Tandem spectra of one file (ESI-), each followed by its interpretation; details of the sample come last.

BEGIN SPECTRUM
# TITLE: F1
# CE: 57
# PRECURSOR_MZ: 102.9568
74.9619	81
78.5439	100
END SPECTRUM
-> Likely inorganic or metal-containing ion. This scan alone may not settle the call. Retention time: 447 s.

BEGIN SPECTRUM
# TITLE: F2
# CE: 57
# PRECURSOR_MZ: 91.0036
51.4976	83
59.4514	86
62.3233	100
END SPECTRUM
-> Best ion formula, uncertain: C2H3O4-. This scan alone may not settle the call. Much of the strong signal is not assigned to this ion. Retention time: 448 s.

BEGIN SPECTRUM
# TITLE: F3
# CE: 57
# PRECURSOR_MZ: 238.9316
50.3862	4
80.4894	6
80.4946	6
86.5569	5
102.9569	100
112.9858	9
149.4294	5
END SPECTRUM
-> Probably not a sample metabolite as such: salt cluster ion, C3H3O6ClNa3-. This scan alone may not settle the call. Retention time: 449 s.

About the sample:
Organism: Homo sapiens
Acquired on: Thermo Q Exactive HF hybrid Orbitrap
Sample metadata: treatment: mock infection (DMEM only); strain: A549; time: 4 days; material: A549 cells; genotype: Human
Project: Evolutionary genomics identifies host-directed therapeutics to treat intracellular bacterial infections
